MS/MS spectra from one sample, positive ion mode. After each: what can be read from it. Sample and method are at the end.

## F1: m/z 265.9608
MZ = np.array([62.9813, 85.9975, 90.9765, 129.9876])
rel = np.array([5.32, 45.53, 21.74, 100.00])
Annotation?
Reads as inorganic or metal-containing ion. (p = 0.80). Observed at 24.3 min.

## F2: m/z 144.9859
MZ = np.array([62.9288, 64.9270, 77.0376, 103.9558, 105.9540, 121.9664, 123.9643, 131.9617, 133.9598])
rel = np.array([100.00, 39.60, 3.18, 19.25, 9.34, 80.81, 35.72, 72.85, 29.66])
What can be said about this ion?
Reads as inorganic or metal-containing ion. (p = 0.80). Observed at 25.3 min.

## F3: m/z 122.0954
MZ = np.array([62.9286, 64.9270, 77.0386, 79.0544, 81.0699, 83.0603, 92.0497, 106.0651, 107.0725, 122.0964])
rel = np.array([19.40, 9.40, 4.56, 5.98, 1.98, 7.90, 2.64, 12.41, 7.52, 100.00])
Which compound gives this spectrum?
Ion C8H12N+, likely [M+H]+ of C8H11N; structure open. Observed at 24.6 min.

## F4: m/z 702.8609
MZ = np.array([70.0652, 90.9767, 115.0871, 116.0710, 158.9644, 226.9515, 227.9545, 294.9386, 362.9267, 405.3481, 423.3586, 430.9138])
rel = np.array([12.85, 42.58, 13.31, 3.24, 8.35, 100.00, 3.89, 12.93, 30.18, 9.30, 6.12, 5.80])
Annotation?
Reads as salt cluster ion (C7H14O21P2Na9+). This scan alone may not settle the call. (p = 0.77). Observed at 22.5 min.

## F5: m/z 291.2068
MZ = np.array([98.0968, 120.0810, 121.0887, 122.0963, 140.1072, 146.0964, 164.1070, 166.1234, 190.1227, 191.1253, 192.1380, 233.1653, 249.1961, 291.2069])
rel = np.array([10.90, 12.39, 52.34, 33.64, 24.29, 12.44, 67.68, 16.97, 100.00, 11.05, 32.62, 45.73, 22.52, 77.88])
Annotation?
Best ion formula, uncertain: C17H27N2O2+. (p = 0.53). Observed at 7.2 min.
Peak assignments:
  291.2069 = precursor
  249.1961 = C15H25N2O+ (C2H2O lost)
  233.1653 = C14H21N2O+ (C3H6O lost)
  192.1380 = C12H18NO+ (C5H9NO lost)
  190.1227 = C12H16NO+ (C5H11NO lost)
  166.1234 = C10H16NO+ (C7H11NO lost)
  164.1070 = C10H14NO+ (C7H13NO lost)
  146.0964 = C10H12N+ (C7H15NO2 lost)
  140.1072 = C8H14NO+ (C9H13NO lost)
  122.0963 = C8H12N+ (C9H15NO2 lost)
  121.0887 = C8H11N+•
  120.0810 = C8H10N+ (C9H17NO2 lost)
  98.0968 = C6H12N+ (C11H15NO2 lost)

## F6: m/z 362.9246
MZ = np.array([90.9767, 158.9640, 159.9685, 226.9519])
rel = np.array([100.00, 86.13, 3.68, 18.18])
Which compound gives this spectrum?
Reads as salt cluster ion (C5H5O10Na6+). (p = 0.94). Observed at 23.3 min.

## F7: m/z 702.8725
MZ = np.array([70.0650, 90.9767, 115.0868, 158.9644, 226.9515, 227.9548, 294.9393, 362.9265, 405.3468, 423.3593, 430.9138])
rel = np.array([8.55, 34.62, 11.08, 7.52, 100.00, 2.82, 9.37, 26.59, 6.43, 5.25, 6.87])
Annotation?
By mass alone: 115.0868 C5H11N2O+, 70.0650 C4H8N+. Formula: undetermined. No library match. Observed at 22.8 min.

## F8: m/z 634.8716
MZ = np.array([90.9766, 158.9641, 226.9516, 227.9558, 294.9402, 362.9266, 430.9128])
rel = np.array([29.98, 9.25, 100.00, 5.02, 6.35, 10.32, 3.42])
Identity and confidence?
Reads as inorganic or metal-containing ion. (p = 0.80). Observed at 22.0 min.

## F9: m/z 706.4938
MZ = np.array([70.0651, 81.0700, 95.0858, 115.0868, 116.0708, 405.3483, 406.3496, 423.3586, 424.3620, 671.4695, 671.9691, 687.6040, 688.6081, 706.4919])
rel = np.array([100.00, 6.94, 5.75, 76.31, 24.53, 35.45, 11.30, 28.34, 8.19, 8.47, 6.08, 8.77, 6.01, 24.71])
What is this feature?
By mass alone: 116.0708 C5H10NO2+, 115.0868 C5H11N2O+, 95.0858 C7H11+, 81.0700 C6H9+, 70.0651 C4H8N+. Formula: undetermined. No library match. Observed at 21.6 min.

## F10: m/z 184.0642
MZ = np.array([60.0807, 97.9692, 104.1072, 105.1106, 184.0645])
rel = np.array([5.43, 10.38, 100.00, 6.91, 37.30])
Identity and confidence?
[M+H]+ of C5H13NO4S, probably choline sulfate, C[N+](C)(C)CCOS(=O)(=O)[O-]. (p = 0.81). Observed at 1.3 min.
Peak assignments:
  184.0645 = precursor
  104.1072 = C5H14NO+ choline
  60.0807 = C3H10N+ protonated trimethylamine
Ranked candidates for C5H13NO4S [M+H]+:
  choline sulfate, C[N+](C)(C)CCOS(=O)(=O)[O-], p=0.81
  none of these, p=0.19

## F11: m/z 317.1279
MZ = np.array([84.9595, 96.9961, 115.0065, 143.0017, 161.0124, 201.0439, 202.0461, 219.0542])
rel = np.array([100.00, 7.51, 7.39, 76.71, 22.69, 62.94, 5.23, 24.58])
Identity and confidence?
Reads as calcium adduct ion (CaC13H25O6+). (p = 0.63). Observed at 4.9 min.

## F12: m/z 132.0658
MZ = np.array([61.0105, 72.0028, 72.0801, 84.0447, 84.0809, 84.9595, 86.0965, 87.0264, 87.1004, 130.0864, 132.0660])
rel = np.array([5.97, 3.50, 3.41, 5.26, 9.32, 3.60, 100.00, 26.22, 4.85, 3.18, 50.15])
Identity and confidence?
Best ion formula, uncertain: C5H10NO3+. Much of the strong signal is not assigned to this ion. Observed at 1.5 min.

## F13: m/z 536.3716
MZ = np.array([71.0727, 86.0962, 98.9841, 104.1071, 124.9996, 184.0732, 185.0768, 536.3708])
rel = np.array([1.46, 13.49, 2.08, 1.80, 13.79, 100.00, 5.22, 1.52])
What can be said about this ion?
A weak lead: LPC 19:1, C27H54NO7P, [M+H]+. (p = 0.53). Observed at 17.6 min.
Peak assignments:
  536.3708 = precursor
  184.0732 = C5H15NO4P+
  124.9996 = C2H6O4P+
  86.0962 = C5H12N+

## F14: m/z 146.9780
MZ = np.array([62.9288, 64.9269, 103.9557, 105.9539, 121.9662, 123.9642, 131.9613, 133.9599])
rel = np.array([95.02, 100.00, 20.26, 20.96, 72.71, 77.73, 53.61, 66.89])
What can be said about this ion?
Reads as inorganic or metal-containing ion. (p = 0.80). Observed at 24.7 min.

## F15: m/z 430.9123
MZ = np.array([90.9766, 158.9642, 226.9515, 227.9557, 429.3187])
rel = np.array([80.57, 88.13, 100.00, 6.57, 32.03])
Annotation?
Reads as inorganic or metal-containing ion. (p = 0.80). Observed at 21.7 min.

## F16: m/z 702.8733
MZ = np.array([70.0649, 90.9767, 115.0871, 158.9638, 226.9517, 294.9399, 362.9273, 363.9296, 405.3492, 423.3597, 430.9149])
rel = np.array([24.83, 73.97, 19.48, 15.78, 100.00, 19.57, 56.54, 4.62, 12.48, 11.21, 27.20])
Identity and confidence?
By mass alone: 115.0871 C5H11N2O+, 70.0649 C4H8N+. Formula: undetermined. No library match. Observed at 22.4 min.

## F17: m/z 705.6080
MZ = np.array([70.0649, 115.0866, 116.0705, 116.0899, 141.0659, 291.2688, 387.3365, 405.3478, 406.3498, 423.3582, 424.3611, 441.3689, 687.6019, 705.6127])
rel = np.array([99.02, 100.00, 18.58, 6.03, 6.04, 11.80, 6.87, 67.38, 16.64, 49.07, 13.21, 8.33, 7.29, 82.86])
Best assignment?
By mass alone: 141.0659 C6H9N2O2+, 116.0705 C5H10NO2+, 115.0866 C5H11N2O+, 70.0649 C4H8N+. Formula: undetermined. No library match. Observed at 21.3 min.

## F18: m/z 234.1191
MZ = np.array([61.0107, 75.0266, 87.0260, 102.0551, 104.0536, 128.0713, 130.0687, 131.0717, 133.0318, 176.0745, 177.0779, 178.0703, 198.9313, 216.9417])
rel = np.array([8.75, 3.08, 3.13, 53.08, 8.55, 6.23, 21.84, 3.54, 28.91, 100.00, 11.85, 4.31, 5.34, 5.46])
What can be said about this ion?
Formula: undetermined. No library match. Observed at 3.9 min.

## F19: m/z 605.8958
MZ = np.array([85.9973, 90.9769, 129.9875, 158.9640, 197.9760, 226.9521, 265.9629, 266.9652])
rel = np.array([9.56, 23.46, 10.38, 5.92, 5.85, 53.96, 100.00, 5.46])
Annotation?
Reads as inorganic or metal-containing ion. (p = 0.80). Observed at 24.0 min.

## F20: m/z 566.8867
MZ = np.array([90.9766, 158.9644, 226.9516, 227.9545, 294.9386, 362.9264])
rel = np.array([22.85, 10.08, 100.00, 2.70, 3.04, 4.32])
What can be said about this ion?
Reads as inorganic or metal-containing ion. (p = 0.80). Observed at 23.0 min.

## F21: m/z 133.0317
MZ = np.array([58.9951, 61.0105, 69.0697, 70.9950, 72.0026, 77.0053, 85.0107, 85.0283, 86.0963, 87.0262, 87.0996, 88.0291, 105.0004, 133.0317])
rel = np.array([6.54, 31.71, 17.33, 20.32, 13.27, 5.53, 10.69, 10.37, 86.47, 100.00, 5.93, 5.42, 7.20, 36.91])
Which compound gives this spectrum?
Neutral losses: CH2O2 to 87.0262, CH4S to 85.0283. By mass alone: 85.0283 C4H5O2+, 69.0697 C5H9+. Formula: undetermined. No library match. Observed at 1.4 min.

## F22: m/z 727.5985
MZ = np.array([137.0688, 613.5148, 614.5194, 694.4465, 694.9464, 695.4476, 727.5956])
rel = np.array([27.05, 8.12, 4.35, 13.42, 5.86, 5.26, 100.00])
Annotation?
Ion C43H80N2NaO5+, likely [M+Na]+ of C43H80N2O5; structure open. This ion alone may not settle the call. (p = 0.90). Observed at 21.2 min.
Peak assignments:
  727.5956 = precursor
  613.5148 = C38H70NaO4+ (C5H10N2O lost)
  137.0688 = C5H10N2NaO+

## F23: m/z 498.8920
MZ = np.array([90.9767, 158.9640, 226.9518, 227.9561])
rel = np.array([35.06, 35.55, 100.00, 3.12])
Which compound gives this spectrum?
Reads as inorganic or metal-containing ion. (p = 0.80). Observed at 23.2 min.

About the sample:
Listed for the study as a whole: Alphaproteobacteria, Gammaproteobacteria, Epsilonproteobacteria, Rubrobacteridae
Acquired on: maXis
Extract: acetone extract of biomass
Method: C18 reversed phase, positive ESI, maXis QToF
Material: bacterial cells
Dataset: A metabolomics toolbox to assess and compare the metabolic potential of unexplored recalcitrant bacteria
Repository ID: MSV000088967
